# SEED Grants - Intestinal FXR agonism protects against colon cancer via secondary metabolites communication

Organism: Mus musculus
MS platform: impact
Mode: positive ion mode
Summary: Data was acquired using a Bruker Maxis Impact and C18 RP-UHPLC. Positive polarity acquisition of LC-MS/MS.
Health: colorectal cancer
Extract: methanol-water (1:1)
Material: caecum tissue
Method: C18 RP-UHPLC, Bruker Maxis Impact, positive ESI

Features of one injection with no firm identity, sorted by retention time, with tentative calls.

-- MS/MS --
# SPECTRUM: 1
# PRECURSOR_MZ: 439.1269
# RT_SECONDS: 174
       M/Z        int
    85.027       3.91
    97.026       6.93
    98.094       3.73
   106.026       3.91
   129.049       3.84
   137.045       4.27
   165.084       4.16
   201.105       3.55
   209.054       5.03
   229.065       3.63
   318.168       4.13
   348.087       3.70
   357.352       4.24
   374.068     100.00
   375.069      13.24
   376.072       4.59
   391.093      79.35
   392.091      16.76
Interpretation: Candidate ion formulas, none certain: C18H23N4O7S+, score 0.13.

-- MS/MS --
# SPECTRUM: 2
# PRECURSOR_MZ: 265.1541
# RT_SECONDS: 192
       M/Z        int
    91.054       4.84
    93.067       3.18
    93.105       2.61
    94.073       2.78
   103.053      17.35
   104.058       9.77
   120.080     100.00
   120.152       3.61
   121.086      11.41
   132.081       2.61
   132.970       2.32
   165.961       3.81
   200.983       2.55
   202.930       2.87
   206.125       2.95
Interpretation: [M+H]+ of C14H20N2O3; probably Phenylalanylvaline, CC(C)C(NC(=O)C(N)Cc1ccccc1)C(=O)O or a near isomer.
Ranked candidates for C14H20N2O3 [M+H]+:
Phenylalanylvaline, CC(C)C(NC(=O)C(N)Cc1ccccc1)C(=O)O (49%)
not listed (51%)
Annotated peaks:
m/z 91.054 C7H7+
m/z 103.053 C8H7+
m/z 120.080 C8H10N+

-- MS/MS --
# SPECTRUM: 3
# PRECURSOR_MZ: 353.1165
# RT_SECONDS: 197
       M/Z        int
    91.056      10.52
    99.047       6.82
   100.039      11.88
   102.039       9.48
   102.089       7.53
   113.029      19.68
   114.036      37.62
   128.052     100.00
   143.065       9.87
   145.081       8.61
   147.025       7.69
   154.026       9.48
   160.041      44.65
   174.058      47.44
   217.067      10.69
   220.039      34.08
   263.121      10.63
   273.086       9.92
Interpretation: Ion formula probably C16H21N2O5S+.
Ranked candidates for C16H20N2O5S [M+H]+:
Benzylpenicilloic acid, CC1(C)SC(C(NC(=O)Cc2ccccc2)C(=O)O)NC1C(=O)O (30%)
not listed (70%)
Annotated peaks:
m/z 100.039 C4H6NO2+
m/z 128.052 C6H10NS+
m/z 147.025 C9H7S+
m/z 174.058 C7H12NO2S+
m/z 217.067 C13H13OS+
m/z 263.121 C14H19N2OS+
m/z 273.086 C14H13N2O4+

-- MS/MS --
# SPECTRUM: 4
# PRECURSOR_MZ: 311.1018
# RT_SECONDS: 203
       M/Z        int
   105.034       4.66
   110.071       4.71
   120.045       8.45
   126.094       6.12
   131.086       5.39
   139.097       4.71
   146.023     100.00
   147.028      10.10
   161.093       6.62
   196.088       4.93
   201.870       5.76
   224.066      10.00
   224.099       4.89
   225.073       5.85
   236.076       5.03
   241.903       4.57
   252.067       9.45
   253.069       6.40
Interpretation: Tentatively Cyclopenol, CN1C(=O)c2ccccc2N=C(O)C12OC2c1cccc(O)c1 or a related isomer (C17H14N2O4, [M+H]+).
Ranked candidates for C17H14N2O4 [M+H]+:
Cyclopenol, CN1C(=O)c2ccccc2N=C(O)C12OC2c1cccc(O)c1 (47%)
not listed (53%)
Annotated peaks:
m/z 105.034 C7H5O+

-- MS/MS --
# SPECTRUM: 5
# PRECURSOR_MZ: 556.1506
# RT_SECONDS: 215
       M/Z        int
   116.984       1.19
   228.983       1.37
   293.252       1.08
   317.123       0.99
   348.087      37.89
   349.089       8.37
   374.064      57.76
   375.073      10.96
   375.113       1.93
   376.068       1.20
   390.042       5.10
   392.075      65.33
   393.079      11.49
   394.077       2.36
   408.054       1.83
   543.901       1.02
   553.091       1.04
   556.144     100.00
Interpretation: No annotation.

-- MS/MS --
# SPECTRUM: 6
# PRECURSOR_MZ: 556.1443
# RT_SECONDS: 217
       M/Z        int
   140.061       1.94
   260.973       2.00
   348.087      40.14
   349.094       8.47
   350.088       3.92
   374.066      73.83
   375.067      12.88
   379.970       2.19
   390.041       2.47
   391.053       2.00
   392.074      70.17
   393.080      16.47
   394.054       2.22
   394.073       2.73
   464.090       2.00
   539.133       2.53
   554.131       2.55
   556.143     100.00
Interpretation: Candidate ion formulas, none certain: C22H31NNaO12S+, score 0.17.

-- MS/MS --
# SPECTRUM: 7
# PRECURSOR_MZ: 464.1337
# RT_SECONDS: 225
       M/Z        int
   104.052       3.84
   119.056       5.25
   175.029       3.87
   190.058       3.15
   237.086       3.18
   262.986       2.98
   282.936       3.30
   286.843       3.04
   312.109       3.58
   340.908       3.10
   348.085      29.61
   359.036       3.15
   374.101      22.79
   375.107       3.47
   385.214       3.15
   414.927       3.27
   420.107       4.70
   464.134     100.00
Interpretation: Candidate ion formulas, none certain: C17H26N3O10S+, score 0.10.

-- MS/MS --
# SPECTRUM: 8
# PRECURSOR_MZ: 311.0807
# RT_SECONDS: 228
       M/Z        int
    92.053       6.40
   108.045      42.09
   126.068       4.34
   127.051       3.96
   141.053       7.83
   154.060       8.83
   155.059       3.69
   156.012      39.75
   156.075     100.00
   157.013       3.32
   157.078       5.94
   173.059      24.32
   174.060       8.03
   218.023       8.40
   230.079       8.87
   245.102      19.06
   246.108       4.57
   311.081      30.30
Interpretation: [M+H]+ of C12H14N4O4S, probably Sulfadimethoxine, COc1cc(NS(=O)(=O)c2ccc(N)cc2)nc(OC)n1.
Ranked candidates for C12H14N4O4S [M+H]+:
Sulfadimethoxine, COc1cc(NS(=O)(=O)c2ccc(N)cc2)nc(OC)n1 (77%)
sulphamoprine, COc1cc(OC)nc(NS(=O)(=O)c2ccc(N)cc2)n1 (9%)
Sulfadoxine, COc1ncnc(NS(=O)(=O)c2ccc(N)cc2)c1OC (5%)
not listed (9%)
Annotated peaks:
m/z 92.053 C3H10NS+
m/z 108.045 C6H6NO+
m/z 154.060 C6H8N3O2+ (*Nc1cc(OC)nc(OC)n1)
m/z 156.075 C6H10N3O2+ (*Nc1cc(OC)nc(OC)n1)
m/z 218.023 C6H8N3O4S+ (*S(=O)(=O)Nc1cc(OC)nc(OC)n1)
m/z 245.102 C12H13N4O2+
m/z 311.081 C12H15N4O4S+ (precursor)

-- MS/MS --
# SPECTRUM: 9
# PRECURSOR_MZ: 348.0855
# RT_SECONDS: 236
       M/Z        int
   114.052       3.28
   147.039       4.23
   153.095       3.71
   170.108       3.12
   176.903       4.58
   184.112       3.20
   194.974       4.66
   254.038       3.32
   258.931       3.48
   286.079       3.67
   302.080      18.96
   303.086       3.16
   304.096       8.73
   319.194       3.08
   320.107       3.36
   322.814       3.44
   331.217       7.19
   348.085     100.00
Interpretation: C20H14NO5+; most likely C20H13NO5 as [M+H]+. No structure assigned.

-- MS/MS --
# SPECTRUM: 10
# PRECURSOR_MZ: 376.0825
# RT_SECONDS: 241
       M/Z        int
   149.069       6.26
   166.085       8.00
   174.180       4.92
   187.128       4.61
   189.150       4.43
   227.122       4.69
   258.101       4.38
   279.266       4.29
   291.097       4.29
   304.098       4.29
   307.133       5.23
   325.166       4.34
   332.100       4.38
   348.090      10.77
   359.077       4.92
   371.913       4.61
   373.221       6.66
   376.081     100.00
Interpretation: Ion formula probably C21H14NO6+. A better scan would help confirm this.

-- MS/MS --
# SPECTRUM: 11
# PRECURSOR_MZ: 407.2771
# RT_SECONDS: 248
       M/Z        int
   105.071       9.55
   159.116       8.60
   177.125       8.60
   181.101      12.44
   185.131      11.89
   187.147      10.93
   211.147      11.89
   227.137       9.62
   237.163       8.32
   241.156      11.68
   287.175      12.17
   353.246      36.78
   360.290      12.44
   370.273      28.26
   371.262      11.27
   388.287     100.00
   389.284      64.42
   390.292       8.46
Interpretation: Ion formula C24H39O5+; adduct and structure open. A better scan would help confirm this.

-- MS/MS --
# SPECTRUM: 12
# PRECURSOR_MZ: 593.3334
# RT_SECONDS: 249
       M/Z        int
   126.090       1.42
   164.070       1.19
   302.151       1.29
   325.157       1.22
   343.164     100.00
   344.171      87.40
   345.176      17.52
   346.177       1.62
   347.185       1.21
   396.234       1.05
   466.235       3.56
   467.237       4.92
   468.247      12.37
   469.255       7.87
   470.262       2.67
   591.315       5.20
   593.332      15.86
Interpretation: C33H45N4O6+; most likely C33H44N4O6 as [M+H]+. No structure assigned.
Ranked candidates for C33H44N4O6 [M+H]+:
CCC1=C(C)C(=O)NC1CC1=NC(=Cc2[nH]c(CC3NC(=O)C(CC)C3C)c(C)c2CCC(=O)O)C(CCC(=O)O)=C1C (in silico) (12%)
CCC=C(C)C(Cc1[nH]c(C=C2N=C(CC3NC(=O)C(C)=C3CC)C(C)=C2CCC(=O)O)c(CCC(=O)O)c1C)NC=O (4%)
not listed (84%)
Annotated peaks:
m/z 343.164 C19H23N2O4+
m/z 344.171 C19H24N2O4+•
m/z 468.247 C26H34N3O5+
m/z 593.332 C33H45N4O6+ (precursor)

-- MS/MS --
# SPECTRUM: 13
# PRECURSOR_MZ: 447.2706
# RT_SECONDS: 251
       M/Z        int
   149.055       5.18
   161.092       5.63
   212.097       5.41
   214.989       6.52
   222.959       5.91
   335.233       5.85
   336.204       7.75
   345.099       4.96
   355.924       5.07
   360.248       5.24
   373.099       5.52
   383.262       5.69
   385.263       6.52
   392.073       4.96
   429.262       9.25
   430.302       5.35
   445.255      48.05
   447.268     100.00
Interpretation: C24H40NaO6+; most likely C24H40O6 as [M+Na]+. No structure assigned.

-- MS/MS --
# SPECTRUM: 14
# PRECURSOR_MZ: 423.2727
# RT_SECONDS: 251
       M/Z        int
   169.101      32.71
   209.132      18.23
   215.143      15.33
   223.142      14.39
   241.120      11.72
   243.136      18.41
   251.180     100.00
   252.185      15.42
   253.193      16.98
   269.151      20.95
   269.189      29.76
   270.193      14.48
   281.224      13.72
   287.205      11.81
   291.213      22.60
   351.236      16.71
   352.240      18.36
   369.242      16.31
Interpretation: Ion formula C24H39O6+; adduct and structure open. A better scan would help confirm this. Much of the strong signal is not assigned to this ion.

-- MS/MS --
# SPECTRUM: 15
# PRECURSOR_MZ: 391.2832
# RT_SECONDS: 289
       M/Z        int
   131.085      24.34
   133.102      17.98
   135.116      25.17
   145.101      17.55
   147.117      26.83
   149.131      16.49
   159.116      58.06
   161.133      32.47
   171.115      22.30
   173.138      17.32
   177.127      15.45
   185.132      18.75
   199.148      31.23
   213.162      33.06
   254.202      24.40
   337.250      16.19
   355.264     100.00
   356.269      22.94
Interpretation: C24H39O4+; most likely C24H38O4 as [M+H]+. No structure assigned.
Ranked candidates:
CC(CCC(=O)O)C1CCC2C3CC(=O)C4CC(O)CCC4(C)C3CCC12C as [M+H]+ (16%)
3beta,7beta-Dihydroxychol-5-en-24-oic Acid, CC(CCC(=O)O)C1CCC2C3C(O)C=C4CC(O)CCC4(C)C3CCC12C as [M+H]+ (6%)
Muricholic acid, CC(CCC(=O)O)C1CCC2C3C(O)C(O)C4CC(O)CCC4(C)C3CCC12C as [M+H-H2O]+ (4%)
12alpha-hydroxy-3-oxo-5beta-cholan-24-oate, CC(CCC(=O)O)C1CCC2C3CCC4CC(=O)CCC4(C)C3CC(O)C12C as [M+H]+ (4%)
not listed (70%)
Annotated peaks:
m/z 131.085 C10H11+
m/z 135.116 C10H15+
m/z 145.101 C11H13+
m/z 147.117 C11H15+
m/z 149.131 C11H17+
m/z 159.116 C12H15+
m/z 161.133 C12H17+
m/z 171.115 C13H15+
m/z 177.127 C12H17O+
m/z 185.132 C14H17+
m/z 199.148 C15H19+
m/z 213.162 C16H21+
m/z 254.202 C19H26+•
m/z 337.250 C24H33O+

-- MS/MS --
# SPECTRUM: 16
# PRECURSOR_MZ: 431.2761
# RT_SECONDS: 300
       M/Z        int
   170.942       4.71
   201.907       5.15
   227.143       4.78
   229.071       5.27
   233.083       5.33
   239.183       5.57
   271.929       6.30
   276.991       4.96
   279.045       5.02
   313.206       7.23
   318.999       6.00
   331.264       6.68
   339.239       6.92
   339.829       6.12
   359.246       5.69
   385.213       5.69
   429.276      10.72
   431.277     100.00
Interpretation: Ion formula C24H40NaO5+; adduct and structure open. A better scan would help confirm this.

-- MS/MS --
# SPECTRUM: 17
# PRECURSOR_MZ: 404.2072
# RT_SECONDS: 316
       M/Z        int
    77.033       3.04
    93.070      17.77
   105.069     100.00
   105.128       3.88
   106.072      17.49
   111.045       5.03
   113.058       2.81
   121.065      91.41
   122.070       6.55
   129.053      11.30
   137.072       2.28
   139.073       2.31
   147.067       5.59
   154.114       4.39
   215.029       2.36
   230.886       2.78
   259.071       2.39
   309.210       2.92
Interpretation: Ion formula probably C22H30NO6+. A better scan would help confirm this.
Annotated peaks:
m/z 93.070 C7H9+
m/z 105.069 C8H9+
m/z 121.065 C8H9O+

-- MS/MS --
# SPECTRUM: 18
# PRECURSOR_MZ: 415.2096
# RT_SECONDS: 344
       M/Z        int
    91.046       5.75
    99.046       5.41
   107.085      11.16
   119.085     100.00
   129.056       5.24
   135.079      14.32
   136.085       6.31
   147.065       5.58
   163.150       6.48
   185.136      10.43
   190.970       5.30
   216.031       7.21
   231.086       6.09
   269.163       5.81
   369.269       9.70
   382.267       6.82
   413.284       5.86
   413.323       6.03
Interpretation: Ion formula probably C22H32NaO6+.
Annotated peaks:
m/z 107.085 C8H11+
m/z 119.085 C9H11+
m/z 135.079 C9H11O+
m/z 147.065 C6H11O4+
m/z 231.086 C10H15O6+

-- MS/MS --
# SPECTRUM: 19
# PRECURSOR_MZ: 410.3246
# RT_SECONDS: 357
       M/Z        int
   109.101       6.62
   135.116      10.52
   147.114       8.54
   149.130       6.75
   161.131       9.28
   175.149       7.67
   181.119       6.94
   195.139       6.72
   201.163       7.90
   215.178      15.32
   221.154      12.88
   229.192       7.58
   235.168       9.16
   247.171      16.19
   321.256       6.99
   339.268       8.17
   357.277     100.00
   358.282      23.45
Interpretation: [M+NH4]+ of C24H40O4; probably ChenoDeoxyCholic acid, CC(CCC(=O)O)C1CCC2C3C(O)CC4CC(O)CCC4(C)C3CCC12C or a near isomer.
Ranked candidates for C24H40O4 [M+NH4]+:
Deoxycholic acid, CC(CCC(=O)O)C1CCC2C3CCC4CC(O)CCC4(C)C3CC(O)C12C (20%)
Hyodeoxycholic acid, CC(CCC(=O)O)C1CCC2C3CC(O)C4CC(O)CCC4(C)C3CCC12C (12%)
ChenoDeoxyCholic acid, CC(CCC(=O)O)C1CCC2C3C(O)CC4CC(O)CCC4(C)C3CCC12C (8%)
11beta,12beta-Dihydroxy-5beta-cholan-24-oic Acid, CC(CCC(=O)O)C1CCC2C3CCC4CCCCC4(C)C3C(O)C(O)C12C (7%)
CC(CCC(=O)O)C1CCC2C3CCC4CC(O)CCC4(C)C3C(O)CC12C (6%)
not listed (47%)
Annotated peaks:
m/z 109.101 C8H13+
m/z 135.116 C10H15+
m/z 161.131 C12H17+
m/z 201.163 C15H21+
m/z 215.178 C16H23+
m/z 221.154 C14H21O2+
m/z 235.168 C15H23O2+
m/z 321.256 C24H33+
m/z 339.268 C24H35O+
m/z 357.277 C24H37O2+

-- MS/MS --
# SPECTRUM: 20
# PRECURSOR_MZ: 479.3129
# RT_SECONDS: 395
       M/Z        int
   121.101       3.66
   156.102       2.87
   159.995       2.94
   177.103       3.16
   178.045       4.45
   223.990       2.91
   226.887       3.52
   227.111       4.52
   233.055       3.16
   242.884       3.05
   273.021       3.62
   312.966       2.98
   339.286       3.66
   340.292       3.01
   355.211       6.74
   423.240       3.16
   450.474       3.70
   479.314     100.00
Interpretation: Ion formula probably C29H44NaO4+. A better scan would help confirm this.

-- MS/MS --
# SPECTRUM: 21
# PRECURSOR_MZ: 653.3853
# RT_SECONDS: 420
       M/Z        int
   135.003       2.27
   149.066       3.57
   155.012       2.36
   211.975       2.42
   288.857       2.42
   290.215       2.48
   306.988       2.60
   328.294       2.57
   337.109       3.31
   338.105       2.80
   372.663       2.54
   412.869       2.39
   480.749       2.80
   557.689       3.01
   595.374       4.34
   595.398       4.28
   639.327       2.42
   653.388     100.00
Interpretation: Ion formula C33H58NaO11+; adduct and structure open. Another ion of the same compound would help confirm this.

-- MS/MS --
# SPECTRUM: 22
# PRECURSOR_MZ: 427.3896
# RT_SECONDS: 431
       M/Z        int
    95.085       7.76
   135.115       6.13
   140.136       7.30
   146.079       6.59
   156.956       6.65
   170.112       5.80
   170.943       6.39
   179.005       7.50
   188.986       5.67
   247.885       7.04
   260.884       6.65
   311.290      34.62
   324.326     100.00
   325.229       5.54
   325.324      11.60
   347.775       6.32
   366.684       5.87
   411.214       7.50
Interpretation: Tentatively carboxymethyl-dimethyl-[3-(octadecanoylamino)propyl]azanium, CCCCCCCCCCCCCCCCCC(=O)NCCC[N+](C)(C)CC(=O)[O-] or a related isomer (C25H50N2O3, [M+H]+). A better scan would help confirm this.
Ranked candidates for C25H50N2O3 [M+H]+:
carboxymethyl-dimethyl-[3-(octadecanoylamino)propyl]azanium, CCCCCCCCCCCCCCCCCC(=O)NCCC[N+](C)(C)CC(=O)[O-] (55%)
CC(C)CCCCCCCCCCCCCCC(=O)NCCC[N+](C)(C)CC(=O)[O-] (4%)
not listed (41%)
Annotated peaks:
m/z 95.085 C7H11+
m/z 324.326 C21H42NO+

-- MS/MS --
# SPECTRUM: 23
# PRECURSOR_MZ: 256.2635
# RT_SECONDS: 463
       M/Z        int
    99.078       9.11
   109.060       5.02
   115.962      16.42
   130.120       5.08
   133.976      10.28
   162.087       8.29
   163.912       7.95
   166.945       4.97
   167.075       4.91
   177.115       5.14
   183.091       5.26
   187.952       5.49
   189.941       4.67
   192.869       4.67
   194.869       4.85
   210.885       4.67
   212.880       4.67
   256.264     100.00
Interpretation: Ion formula probably C16H34NO+. A better scan would help confirm this.

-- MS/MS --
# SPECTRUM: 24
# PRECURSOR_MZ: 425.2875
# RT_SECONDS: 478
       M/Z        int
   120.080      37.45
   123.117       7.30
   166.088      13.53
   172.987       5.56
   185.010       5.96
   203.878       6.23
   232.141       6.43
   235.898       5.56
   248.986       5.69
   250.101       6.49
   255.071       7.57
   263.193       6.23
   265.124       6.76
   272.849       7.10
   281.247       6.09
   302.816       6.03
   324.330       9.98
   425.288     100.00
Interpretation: Fragments with one fitting formula: 123.117 C9H15+, 120.080 C8H10N+.

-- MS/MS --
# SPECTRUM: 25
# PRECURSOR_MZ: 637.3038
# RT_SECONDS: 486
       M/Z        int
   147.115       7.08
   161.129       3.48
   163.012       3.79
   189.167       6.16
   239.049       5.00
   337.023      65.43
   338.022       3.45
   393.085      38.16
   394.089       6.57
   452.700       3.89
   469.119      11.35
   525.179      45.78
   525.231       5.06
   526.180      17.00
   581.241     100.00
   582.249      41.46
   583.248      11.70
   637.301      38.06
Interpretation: Ion formula probably C33H51O8P2+.
Ranked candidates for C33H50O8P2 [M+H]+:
CC(C)(C)c1ccc(OP2(=O)OCC3(CO2)COP(=O)(Oc2ccc(C(C)(C)C)cc2C(C)(C)C)OC3)c(C(C)(C)C)c1 (47%)
not listed (53%)
Annotated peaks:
m/z 147.115 C11H15+
m/z 337.023 C11H15O8P2+
m/z 393.085 C15H23O8P2+
m/z 525.179 C25H35O8P2+
m/z 525.231 C30H39O4P2+
m/z 581.241 C29H43O8P2+
m/z 582.249 C29H44O8P2+•
m/z 637.301 C33H51O8P2+ (precursor)
